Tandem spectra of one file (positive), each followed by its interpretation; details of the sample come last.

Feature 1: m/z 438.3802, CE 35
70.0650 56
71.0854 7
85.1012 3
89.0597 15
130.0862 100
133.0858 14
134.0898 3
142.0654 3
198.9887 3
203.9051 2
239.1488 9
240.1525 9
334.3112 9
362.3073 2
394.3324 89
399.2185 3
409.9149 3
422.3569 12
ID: Best ion formula, uncertain: C23H52NO6+. This spectrum alone may not be enough to confirm it. Retention 207 s.
Peak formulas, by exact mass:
- 71.0854 = C5H11+
- 239.1488 = C10H23O6+ (loss of C13H29N)
- 334.3112 = C22H40NO+ (loss of CH12O5)

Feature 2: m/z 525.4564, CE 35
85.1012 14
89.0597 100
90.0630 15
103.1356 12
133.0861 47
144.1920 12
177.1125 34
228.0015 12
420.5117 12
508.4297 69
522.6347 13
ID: Losses from the precursor: NH3 to 508.4297. Small ions: 89.0597 C4H9O2+, 85.1012 C6H13+. Formula: undetermined. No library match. Retention 207 s.

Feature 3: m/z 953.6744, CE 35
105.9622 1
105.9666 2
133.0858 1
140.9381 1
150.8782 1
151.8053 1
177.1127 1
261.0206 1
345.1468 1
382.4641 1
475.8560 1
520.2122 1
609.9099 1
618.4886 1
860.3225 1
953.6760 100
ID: Best ion formula, uncertain: C48H98NaO16+. This ion alone may not settle the call. Retention 207 s.

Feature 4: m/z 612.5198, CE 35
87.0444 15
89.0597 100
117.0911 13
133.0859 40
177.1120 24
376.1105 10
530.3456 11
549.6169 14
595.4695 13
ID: Small ions: 117.0911 C6H13O2+, 89.0597 C4H9O2+, 87.0444 C4H7O2+. Formula: undetermined. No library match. The spectrum may be mixed. Retention 208 s.

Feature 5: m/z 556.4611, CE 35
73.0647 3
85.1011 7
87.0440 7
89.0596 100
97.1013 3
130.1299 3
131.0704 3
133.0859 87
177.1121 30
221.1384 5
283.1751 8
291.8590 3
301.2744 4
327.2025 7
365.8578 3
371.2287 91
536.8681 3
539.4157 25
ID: Small ions: 89.0596 C4H9O2+, 87.0440 C4H7O2+, 85.1011 C6H13+. Formula: undetermined. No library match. The spectrum may be mixed. Retention 210 s.

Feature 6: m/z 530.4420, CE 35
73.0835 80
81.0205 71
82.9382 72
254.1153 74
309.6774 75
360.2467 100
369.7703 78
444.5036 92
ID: Best ion formula, uncertain: C30H60NO6+. This scan alone may not settle the call. Some main peaks are unassigned, so the spectrum may be mixed. Retention 210 s.

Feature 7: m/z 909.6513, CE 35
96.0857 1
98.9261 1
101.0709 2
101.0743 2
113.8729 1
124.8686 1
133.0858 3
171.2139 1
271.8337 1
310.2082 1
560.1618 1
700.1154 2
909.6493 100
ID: Best ion formula, uncertain: C46H94NaO15+. This ion alone may not settle the call. Retention 211 s.

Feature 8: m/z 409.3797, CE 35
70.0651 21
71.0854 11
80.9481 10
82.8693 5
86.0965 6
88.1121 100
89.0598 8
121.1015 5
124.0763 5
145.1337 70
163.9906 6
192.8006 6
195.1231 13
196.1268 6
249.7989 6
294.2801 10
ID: Best ion formula, uncertain: C25H49N2O2+. Retention 211 s.
Peak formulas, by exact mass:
- 70.0651 = C4H8N+
- 71.0854 = C5H11+
- 86.0965 = C5H12N+
- 88.1121 = C5H14N+
- 121.1015 = C9H13+
- 124.0763 = C7H10NO+
- 145.1337 = C7H17N2O+
- 294.2801 = C19H36NO+ (loss of C6H13NO)

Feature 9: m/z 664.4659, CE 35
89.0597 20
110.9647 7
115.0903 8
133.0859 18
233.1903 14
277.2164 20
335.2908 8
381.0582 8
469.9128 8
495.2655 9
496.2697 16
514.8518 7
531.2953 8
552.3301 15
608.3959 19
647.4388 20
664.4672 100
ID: Best ion formula, uncertain: C34H66NO11+. This scan alone may not settle the call. Retention 212 s.

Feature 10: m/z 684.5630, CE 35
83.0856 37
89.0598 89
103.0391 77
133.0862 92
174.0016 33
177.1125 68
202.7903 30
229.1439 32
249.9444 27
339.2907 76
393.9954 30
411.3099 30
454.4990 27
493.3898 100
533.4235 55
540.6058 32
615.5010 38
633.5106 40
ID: Best ion formula, uncertain: C36H78NO10+. This spectrum alone may not be enough to confirm it. Retention 212 s.
Peak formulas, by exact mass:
- 83.0856 = C6H11+
- 103.0391 = C4H7O3+
- 229.1439 = C12H21O4+
- 339.2907 = C21H39O3+
- 454.4990 = C30H64NO+

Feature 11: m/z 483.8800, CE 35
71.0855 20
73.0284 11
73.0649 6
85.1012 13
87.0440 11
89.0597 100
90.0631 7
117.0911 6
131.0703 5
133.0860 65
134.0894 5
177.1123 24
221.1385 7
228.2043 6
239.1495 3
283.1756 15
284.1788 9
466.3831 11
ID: Small ions: 131.0703 C6H11O3+, 117.0911 C6H13O2+, 89.0597 C4H9O2+, 87.0440 C4H7O2+, 85.1012 C6H13+, 73.0649 C4H9O+, 73.0284 C3H5O2+, 71.0855 C5H11+. Formula: undetermined. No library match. The spectrum may be mixed. Retention 212 s.

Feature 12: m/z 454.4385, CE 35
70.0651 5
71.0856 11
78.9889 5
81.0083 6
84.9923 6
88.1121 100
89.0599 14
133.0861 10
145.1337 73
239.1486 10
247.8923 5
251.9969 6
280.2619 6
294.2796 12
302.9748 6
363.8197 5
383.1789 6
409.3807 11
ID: Losses from the precursor: C2H7N to 409.3807. Small ions: 145.1337 C7H17N2O+, 89.0599 C4H9O2+, 88.1121 C5H14N+, 71.0856 C5H11+, 70.0651 C4H8N+. Formula: undetermined. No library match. Retention 212 s.

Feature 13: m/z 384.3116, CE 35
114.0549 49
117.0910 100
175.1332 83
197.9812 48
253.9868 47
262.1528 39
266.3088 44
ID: Best ion formula, uncertain: C22H42NO4+. The spectrum may be mixed. Retention 213 s.
Peak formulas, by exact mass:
- 114.0549 = C5H8NO2+
- 117.0910 = C6H13O2+
- 175.1332 = C9H19O3+

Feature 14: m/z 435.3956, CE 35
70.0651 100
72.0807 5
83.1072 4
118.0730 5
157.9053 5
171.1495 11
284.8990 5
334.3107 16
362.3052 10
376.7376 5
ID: Small ions: 171.1495 C9H19N2O+, 72.0807 C4H10N+, 70.0651 C4H8N+. Formula: undetermined. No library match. Retention 214 s.

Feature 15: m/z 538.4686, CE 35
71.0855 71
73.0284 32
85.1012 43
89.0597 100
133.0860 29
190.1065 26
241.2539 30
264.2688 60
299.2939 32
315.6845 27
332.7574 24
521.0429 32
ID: Best ion formula, uncertain: C29H64NO7+. The spectrum may be mixed. Retention 214 s.
Peak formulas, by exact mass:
- 71.0855 = C5H11+
- 73.0284 = C3H5O2+
- 85.1012 = C6H13+
- 190.1065 = C8H16NO4+
- 264.2688 = C18H34N+

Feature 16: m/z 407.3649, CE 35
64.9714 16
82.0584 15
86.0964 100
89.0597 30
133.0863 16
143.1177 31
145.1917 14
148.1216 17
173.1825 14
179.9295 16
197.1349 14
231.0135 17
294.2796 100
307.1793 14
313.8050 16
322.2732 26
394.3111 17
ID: Small ions: 143.1177 C7H15N2O+, 89.0597 C4H9O2+, 86.0964 C5H12N+. Formula: undetermined. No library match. Retention 214 s.

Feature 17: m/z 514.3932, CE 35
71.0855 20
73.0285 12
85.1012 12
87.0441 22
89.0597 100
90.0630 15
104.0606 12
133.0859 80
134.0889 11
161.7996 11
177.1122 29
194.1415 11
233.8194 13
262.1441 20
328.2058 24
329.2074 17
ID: Ion C25H56NO9+, likely [M+NH4]+ of C25H52O9; structure open. Class: Organooxygen compounds. This scan alone may not settle the call. The spectrum may be mixed. Retention 214 s.
Peak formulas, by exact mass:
- 71.0855 = C5H11+
- 73.0285 = C3H5O2+
- 85.1012 = C6H13+
- 87.0441 = C4H7O2+
- 89.0597 = C4H9O2+
- 177.1122 = C8H17O4+
Chance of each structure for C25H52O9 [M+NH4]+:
- CCCCCCCCCOCCOCCOCCOCCOCCOCCOCCOCCO (0.44)
- none of these (0.56)

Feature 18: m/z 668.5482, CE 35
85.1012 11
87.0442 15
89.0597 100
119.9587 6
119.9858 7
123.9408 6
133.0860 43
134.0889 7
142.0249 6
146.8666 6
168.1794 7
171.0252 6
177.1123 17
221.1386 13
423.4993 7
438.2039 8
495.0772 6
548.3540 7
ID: Best ion formula, uncertain: C39H74NO7+. The spectrum may be mixed. Retention 216 s.
Peak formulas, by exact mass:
- 85.1012 = C6H13+
- 87.0442 = C4H7O2+

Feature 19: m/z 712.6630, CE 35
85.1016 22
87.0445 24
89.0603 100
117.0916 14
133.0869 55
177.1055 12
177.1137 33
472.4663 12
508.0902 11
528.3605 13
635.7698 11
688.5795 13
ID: Small ions: 117.0916 C6H13O2+, 89.0603 C4H9O2+, 87.0445 C4H7O2+, 85.1016 C6H13+. Formula: undetermined. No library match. The spectrum may be mixed. Retention 216 s.

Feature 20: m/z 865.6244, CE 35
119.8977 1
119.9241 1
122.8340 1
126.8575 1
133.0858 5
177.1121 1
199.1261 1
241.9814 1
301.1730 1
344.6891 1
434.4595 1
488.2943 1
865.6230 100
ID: Best ion formula, uncertain: C44H90NaO14+. This ion alone may not settle the call. The spectrum may be mixed. Retention 217 s.

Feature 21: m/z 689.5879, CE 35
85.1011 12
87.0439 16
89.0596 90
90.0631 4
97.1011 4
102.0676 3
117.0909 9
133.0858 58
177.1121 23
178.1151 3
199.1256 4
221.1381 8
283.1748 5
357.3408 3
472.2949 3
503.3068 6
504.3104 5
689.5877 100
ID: Small ions: 117.0909 C6H13O2+, 89.0596 C4H9O2+, 87.0439 C4H7O2+, 85.1011 C6H13+. Formula: undetermined. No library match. The spectrum may be mixed. Retention 217 s.

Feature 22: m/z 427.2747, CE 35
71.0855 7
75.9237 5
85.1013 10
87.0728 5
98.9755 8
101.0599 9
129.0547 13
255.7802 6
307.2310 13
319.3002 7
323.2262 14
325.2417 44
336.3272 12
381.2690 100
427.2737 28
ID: Losses from the precursor: CH2O2 to 381.2690. Small ions: 129.0547 C6H9O3+, 101.0599 C5H9O2+, 85.1013 C6H13+, 71.0855 C5H11+. Formula candidates: C21H39N4O3S+ 0.30; C20H45O5P2+ 0.23. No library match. The spectrum may be mixed. Retention 218 s.

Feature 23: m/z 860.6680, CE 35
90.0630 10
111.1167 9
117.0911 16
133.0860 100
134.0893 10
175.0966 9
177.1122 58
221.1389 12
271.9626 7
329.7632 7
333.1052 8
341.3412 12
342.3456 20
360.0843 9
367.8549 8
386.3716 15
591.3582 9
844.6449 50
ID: Tentatively CCCCCCCCCCCCCCCCCCOCCOCCOCCOCCOCCOCCOCCOCCOCCOCCOCCOCCOCCO or a related isomer (C44H90O14, [M+NH4]+). Retention 218 s.
Peak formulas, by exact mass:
- 111.1167 = C8H15+
- 117.0911 = C6H13O2+
- 175.0966 = C8H15O4+
- 177.1122 = C8H17O4+
- 221.1389 = C10H21O5+
- 341.3412 = C22H45O2+
- 591.3582 = C26H55O14+
Chance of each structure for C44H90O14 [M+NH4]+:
- CCCCCCCCCCCCCCCCCCOCCOCCOCCOCCOCCOCCOCCOCCOCCOCCOCCOCCOCCO (0.54)
- none of these (0.46)

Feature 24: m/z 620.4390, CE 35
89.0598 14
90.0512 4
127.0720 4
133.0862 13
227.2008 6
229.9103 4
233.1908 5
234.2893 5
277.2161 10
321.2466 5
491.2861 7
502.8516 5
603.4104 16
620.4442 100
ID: Losses from the precursor: NH3 to 603.4104. Small ions: 89.0598 C4H9O2+. Formula: undetermined. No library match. Retention 218 s.

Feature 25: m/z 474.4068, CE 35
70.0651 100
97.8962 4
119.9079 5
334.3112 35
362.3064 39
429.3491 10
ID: Losses from the precursor: C2H7N to 429.3491. Formula candidates: C29H52N3O2+ 0.58. Top candidate: [M+H]+ of C29H51N3O2. Assuming C29H52N3O2+: peaks explained: 429.3491 C27H45N2O2+, 362.3064 C23H40NO2+, 334.3112 C22H40NO+, 70.0651 C4H8N+. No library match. Retention 219 s.

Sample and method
Species: Homo sapiens
Instrument: Obitrap ID-X Tribrid
Method: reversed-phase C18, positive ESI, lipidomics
Decomposition stage: Fresh
Clinical group: deceased body donor
Time: 2-10 days (fresh, pre-placement)
Material: tibial bone
Study: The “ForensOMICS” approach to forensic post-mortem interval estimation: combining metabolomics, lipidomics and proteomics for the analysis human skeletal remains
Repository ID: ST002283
